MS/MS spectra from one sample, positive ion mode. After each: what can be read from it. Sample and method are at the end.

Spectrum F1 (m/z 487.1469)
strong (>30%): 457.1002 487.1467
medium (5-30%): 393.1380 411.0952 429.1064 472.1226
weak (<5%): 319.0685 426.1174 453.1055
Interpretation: Candidate ion formulas, none certain: C21H27O13+ (100% of fragment height). Retention time: 428 s.

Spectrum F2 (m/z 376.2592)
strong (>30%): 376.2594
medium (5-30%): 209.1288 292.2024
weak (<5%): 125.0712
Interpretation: [M+H]+ of C21H33N3O3, probably CC(C)(C)C(=O)Nc1cc(NC(=O)C(C)(C)C)cc(NC(=O)C(C)(C)C)c1. Class: Benzene and substituted derivatives. Confidence 0.70. Retention time: 566 s.
Fragment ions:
- 376.2594 C21H34N3O3+ precursor
- 209.1288 C11H17N2O2+
- 125.0712 C6H9N2O+
Chance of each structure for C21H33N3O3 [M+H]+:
- CC(C)(C)C(=O)Nc1cc(NC(=O)C(C)(C)C)cc(NC(=O)C(C)(C)C)c1 (70%)
- something else (30%)

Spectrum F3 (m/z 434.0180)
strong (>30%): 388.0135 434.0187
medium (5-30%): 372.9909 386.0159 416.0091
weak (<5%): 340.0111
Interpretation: Mass differences fit H2O to 416.0091, CH2O2 to 388.0135, CH4S to 386.0159. Candidate ion formulas, none certain: C14H12NO15+ (100% of fragment height); C12H13NNaO15+ (100% of fragment height); C20H14Cl2NO6+ (100% of fragment height). Retention time: 522 s.

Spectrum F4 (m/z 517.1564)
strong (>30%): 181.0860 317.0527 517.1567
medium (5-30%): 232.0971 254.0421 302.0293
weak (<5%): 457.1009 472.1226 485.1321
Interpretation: Best ion formula, uncertain: C24H29N4O5S2+. Confidence 0.77. Retention time: 429 s.
Fragment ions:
- 517.1567 C24H29N4O5S2+ precursor
- 232.0971 C13H14NO3+
- 181.0860 C10H13O3+

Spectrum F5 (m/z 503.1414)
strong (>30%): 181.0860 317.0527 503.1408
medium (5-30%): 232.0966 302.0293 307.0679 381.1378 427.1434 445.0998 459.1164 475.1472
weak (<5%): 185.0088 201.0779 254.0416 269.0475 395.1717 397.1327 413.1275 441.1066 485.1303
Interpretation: Likely formula C23H26N4O5S2 ([M+H]+, ion C23H27N4O5S2+). Confidence 0.72. Retention time: 405 s.
Fragment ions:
- 503.1408 C23H27N4O5S2+ precursor
- 485.1303 C23H25N4O4S2+ loss of H2O
- 475.1472 C22H27N4O4S2+ loss of CO
- 459.1164 C21H23N4O4S2+ loss of C2H4O
- 445.0998 C20H21N4O4S2+ loss of C3H6O
- 441.1066 C21H21N4O3S2+ loss of C2H6O2
- 232.0966 C13H14NO3+
- 185.0088 C8H9OS2+
- 181.0860 C10H13O3+

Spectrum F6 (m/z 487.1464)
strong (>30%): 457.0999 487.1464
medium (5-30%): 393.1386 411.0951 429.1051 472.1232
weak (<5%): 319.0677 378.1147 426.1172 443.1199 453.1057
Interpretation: Candidate ion formulas, none certain: C21H27O13+ (100% of fragment height). Retention time: 425 s.

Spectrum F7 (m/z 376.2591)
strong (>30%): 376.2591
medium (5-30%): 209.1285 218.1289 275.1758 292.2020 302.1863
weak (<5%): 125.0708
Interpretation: [M+H]+ of C21H33N3O3; best candidate, uncertain: CC(C)(C)C(=O)Nc1cc(NC(=O)C(C)(C)C)cc(NC(=O)C(C)(C)C)c1. Class: Benzene and substituted derivatives. Confidence 0.68. Retention time: 567 s.
Fragment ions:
- 376.2591 C21H34N3O3+ precursor
- 302.1863 C17H24N3O2+ loss of C4H10O
- 292.2020 C16H26N3O2+ loss of C5H8O
- 275.1758 C16H23N2O2+
- 218.1289 C12H16N3O+
- 209.1285 C11H17N2O2+
- 125.0708 C6H9N2O+
Chance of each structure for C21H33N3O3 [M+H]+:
- CC(C)(C)C(=O)Nc1cc(NC(=O)C(C)(C)C)cc(NC(=O)C(C)(C)C)c1 (68%)
- something else (32%)

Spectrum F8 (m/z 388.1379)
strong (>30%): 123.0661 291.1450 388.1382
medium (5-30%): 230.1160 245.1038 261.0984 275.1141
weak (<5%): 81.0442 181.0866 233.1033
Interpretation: Candidate ion formulas, none certain: C20H22NO7+ (96% of fragment height). Under C20H22NO7+: main product ions: 261.0984 C11H17O7+, 245.1038 C11H17O6+, 230.1160 C14H16NO2+, 181.0866 C10H13O3+, 123.0661 C4H11O4+. Retention time: 394 s.

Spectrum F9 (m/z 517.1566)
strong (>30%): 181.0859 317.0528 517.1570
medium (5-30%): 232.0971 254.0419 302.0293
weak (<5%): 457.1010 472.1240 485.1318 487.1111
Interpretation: Best ion formula, uncertain: C24H29N4O5S2+. Confidence 0.77. Retention time: 432 s.
Fragment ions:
- 517.1570 C24H29N4O5S2+ precursor
- 485.1318 C23H25N4O4S2+ loss of CH4O
- 232.0971 C13H14NO3+
- 181.0859 C10H13O3+

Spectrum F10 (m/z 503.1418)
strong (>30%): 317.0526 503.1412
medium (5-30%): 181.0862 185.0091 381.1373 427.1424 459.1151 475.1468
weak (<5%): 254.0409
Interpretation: Best ion formula, uncertain: C23H27N4O5S2+. A better scan would help confirm this. Confidence 0.72. Retention time: 404 s.
Fragment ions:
- 503.1412 C23H27N4O5S2+ precursor
- 475.1468 C22H27N4O4S2+ loss of CO
- 459.1151 C21H23N4O4S2+ loss of C2H4O
- 185.0091 C8H9OS2+
- 181.0862 C10H13O3+

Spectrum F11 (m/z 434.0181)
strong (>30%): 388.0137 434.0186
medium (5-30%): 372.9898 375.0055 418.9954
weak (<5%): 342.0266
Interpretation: Mass differences fit CH2O2 to 388.0137. Candidate ion formulas, none certain: C14H12NO15+ (100% of fragment height); C18H12NO10S+ (100% of fragment height); C20H14Cl2NO6+ (100% of fragment height). Retention time: 510 s.

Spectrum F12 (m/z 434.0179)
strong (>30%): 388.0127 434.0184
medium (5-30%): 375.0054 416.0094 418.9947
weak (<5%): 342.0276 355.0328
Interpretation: Mass differences fit H2O to 416.0094, CH2O2 to 388.0127. Candidate ion formulas, none certain: C14H12NO15+ (100% of fragment height); C20H14Cl2NO6+ (100% of fragment height); C18H12NO10S+ (100% of fragment height). Under C14H12NO15+: main product ions: 416.0094 C14H10NO14+, 388.0127 C13H10NO13+. Retention time: 508 s.

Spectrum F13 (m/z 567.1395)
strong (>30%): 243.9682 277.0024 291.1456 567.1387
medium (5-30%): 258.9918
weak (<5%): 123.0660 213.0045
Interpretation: Candidate ion formulas, none certain: C25H27O15+ (100% of fragment height). Retention time: 405 s.

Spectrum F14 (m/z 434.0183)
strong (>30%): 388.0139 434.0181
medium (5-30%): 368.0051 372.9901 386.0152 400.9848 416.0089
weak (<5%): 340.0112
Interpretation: Mass differences fit H2O to 416.0089, CH2O2 to 388.0139, CH4S to 386.0152. Candidate ion formulas, none certain: C14H12NO15+ (100% of fragment height); C12H13NNaO15+ (100% of fragment height); C20H14Cl2NO6+ (100% of fragment height). Retention time: 524 s.

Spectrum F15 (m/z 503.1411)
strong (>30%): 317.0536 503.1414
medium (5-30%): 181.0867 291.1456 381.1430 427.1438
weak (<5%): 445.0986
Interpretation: Likely formula C23H26N4O5S2 ([M+H]+, ion C23H27N4O5S2+). Confidence 0.71. Retention time: 388 s.
Fragment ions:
- 503.1414 C23H27N4O5S2+ precursor
- 445.0986 C20H21N4O4S2+ loss of C3H6O
- 181.0867 C10H13O3+

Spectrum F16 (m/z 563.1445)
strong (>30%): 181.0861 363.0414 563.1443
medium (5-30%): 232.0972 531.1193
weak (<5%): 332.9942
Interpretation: Candidate ion formulas, none certain: C23H33O12P2+ (100% of fragment height). Retention time: 492 s.

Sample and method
Organism or sample type: Burkholderia cenocepacia
Instrument: impact II
Study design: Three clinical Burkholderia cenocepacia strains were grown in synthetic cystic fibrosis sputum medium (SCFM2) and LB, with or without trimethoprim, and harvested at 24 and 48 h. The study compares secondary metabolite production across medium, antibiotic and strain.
Dose: 30 uM
Time: 48 h
Extract: ethyl acetate liquid-liquid
Strain: J2315
Medium: SCFM2
Study: Burkholderia trimethoprim SCFM2vsLB
Repository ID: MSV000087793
